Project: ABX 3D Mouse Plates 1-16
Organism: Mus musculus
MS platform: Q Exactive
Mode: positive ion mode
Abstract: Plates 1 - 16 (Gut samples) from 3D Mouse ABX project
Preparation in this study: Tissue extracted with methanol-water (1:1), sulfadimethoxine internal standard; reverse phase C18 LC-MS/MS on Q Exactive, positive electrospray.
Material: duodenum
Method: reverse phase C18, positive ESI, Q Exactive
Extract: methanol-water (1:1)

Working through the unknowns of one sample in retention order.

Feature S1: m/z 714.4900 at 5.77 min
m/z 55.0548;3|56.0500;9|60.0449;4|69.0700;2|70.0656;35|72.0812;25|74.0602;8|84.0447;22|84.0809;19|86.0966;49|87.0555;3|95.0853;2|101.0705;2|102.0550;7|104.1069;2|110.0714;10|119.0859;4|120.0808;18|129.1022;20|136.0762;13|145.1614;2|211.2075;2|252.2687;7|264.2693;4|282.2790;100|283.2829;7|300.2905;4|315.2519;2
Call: Candidate ion formulas, none certain: C37H68N3O10+ (97% of fragment height). Assuming C37H68N3O10+: fragment formulas: 300.2905 C18H38NO2+, 282.2790 C18H36NO+, 252.2687 C17H34N+, 136.0762 C8H10NO+, 129.1022 C6H13N2O+, 120.0808 C8H10N+, 110.0714 C5H8N3+, 102.0550 C4H8NO2+, 86.0966 C5H12N+, 84.0809 C5H10N+, 84.0447 C4H6NO+, 74.0602 C3H8NO+, 72.0812 C4H10N+, 70.0656 C4H8N+, 56.0500 C3H6N+.

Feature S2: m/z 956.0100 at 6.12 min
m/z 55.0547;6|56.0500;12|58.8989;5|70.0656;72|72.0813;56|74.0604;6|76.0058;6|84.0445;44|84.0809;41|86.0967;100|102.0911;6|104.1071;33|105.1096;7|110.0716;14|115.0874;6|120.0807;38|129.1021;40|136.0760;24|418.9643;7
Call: Fragments with one fitting formula: 136.0760 C8H10NO+, 129.1021 C6H13N2O+, 120.0807 C8H10N+, 110.0716 C5H8N3+, 104.1071 C5H14NO+, 86.0967 C5H12N+, 84.0809 C5H10N+, 84.0445 C4H6NO+, 74.0604 C3H8NO+, 72.0813 C4H10N+, 70.0656 C4H8N+, 56.0500 C3H6N+, 55.0547 C4H7+. Possible markers: 136.0760 (tyrosine immonium), 120.0807 (phenylalanine immonium), 104.1071 (choline).

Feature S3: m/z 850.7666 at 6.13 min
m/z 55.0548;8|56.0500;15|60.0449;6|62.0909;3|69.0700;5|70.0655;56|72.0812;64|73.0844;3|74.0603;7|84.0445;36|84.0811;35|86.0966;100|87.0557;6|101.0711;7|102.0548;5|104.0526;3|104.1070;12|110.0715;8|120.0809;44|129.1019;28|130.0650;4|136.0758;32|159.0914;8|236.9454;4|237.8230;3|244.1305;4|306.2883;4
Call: Fragments with one fitting formula: 159.0914 C10H11N2+, 136.0758 C8H10NO+, 120.0809 C8H10N+, 110.0715 C5H8N3+, 104.1070 C5H14NO+, 101.0711 C4H9N2O+, 87.0557 C3H7N2O+, 86.0966 C5H12N+, 84.0811 C5H10N+, 84.0445 C4H6NO+, 74.0603 C3H8NO+, 72.0812 C4H10N+, 70.0655 C4H8N+, 60.0449 C2H6NO+, 56.0500 C3H6N+, 55.0548 C4H7+. Possible markers: 136.0758 (tyrosine immonium), 120.0809 (phenylalanine immonium), 86.0966 (leucine or isoleucine immonium).
